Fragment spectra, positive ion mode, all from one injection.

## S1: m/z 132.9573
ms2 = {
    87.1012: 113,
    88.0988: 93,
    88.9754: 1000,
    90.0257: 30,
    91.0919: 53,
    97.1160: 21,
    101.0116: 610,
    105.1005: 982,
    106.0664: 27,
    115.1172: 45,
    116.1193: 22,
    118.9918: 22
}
Reads as inorganic or metal-containing ion. A better scan would help confirm this. Confidence 0.71. Retention 10.5 min.

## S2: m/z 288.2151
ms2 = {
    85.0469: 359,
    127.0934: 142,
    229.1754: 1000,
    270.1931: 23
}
Tentative composition C15H30NO4+. A better scan would help confirm this. Some main peaks are unassigned, so the spectrum may be mixed. Retention 10.5 min.

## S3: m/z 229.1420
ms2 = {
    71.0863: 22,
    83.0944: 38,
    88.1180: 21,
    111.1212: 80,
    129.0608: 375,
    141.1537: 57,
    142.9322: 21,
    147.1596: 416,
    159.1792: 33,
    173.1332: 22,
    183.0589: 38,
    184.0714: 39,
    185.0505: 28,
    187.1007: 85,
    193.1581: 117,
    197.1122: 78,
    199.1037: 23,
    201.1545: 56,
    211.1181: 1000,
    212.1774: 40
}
Tentative composition C12H21O4+. A better scan would help confirm this. Some main peaks are unassigned, so the spectrum may be mixed. Retention 10.5 min.

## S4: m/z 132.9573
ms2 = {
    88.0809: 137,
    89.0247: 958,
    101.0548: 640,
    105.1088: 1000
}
Reads as inorganic or metal-containing ion. A better scan would help confirm this. Confidence 0.55. Retention 10.5 min.

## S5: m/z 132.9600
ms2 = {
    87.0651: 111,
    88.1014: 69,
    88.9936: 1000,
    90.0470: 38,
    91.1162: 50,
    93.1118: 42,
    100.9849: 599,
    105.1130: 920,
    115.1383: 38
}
Reads as inorganic or metal-containing ion. A better scan would help confirm this. Confidence 0.78. Retention 10.5 min.

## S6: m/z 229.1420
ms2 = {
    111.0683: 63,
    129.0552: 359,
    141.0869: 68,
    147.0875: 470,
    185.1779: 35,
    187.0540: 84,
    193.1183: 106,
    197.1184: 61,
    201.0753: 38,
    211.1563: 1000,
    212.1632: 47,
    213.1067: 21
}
Tentative composition C12H21O4+. A better scan would help confirm this. Some main peaks are unassigned, so the spectrum may be mixed. Retention 10.6 min.

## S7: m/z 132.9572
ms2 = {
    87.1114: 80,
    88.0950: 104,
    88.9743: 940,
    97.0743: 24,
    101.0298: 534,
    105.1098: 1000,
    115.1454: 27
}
Reads as inorganic or metal-containing ion. A better scan would help confirm this. Confidence 0.67. Retention 10.6 min.

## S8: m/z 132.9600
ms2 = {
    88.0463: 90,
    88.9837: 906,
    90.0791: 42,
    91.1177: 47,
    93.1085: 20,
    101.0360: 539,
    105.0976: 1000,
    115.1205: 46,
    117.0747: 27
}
Reads as inorganic or metal-containing ion. A better scan would help confirm this. Confidence 0.78. Retention 10.6 min.

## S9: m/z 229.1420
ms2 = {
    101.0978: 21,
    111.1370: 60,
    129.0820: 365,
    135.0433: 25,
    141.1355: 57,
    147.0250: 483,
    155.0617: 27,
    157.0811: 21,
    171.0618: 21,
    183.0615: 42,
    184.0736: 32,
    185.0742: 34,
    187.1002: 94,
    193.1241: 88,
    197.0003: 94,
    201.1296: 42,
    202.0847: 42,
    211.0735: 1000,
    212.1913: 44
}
Tentative composition C12H21O4+. A better scan would help confirm this. Some main peaks are unassigned, so the spectrum may be mixed. Retention 10.6 min.

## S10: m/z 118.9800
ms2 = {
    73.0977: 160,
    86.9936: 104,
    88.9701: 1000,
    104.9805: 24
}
Reads as inorganic or metal-containing ion. A better scan would help confirm this. Confidence 0.78. Retention 10.6 min.

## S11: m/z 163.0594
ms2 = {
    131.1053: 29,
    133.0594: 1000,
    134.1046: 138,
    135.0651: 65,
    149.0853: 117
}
Tentative composition C6H11O5+. A better scan would help confirm this. Some main peaks are unassigned, so the spectrum may be mixed. Retention 10.6 min.

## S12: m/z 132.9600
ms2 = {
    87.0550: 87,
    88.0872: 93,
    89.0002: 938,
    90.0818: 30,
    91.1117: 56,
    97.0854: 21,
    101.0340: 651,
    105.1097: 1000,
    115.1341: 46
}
Reads as inorganic or metal-containing ion. A better scan would help confirm this. Confidence 0.78. Retention 10.6 min.

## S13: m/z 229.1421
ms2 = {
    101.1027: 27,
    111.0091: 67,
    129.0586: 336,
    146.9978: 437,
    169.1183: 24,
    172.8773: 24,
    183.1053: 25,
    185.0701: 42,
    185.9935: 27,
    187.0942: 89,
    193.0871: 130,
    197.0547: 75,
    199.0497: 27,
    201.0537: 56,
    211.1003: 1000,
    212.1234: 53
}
Tentative composition C12H21O4+. A better scan would help confirm this. Some main peaks are unassigned, so the spectrum may be mixed. Retention 10.6 min.

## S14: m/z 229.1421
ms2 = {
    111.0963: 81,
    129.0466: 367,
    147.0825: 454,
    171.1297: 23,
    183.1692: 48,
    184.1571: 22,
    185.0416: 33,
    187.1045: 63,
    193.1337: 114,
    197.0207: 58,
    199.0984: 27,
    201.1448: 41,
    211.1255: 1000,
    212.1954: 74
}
Tentative composition C12H21O4+. A better scan would help confirm this. Some main peaks are unassigned, so the spectrum may be mixed. Retention 10.6 min.

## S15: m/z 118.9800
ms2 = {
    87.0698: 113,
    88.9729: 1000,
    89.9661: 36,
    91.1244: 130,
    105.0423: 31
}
Reads as inorganic or metal-containing ion. A better scan would help confirm this. Confidence 0.78. Retention 10.6 min.

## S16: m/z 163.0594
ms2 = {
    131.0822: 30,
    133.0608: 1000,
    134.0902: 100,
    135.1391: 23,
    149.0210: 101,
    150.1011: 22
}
Tentative composition C6H11O5+. A better scan would help confirm this. Some main peaks are unassigned, so the spectrum may be mixed. Retention 10.6 min.

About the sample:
Species: Homo sapiens
Acquired on: LTQ Orbitrap Velos (Thermo Scientific)
Preparation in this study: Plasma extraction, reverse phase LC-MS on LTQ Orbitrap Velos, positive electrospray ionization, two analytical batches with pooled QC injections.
Material: maternal plasma
Dataset: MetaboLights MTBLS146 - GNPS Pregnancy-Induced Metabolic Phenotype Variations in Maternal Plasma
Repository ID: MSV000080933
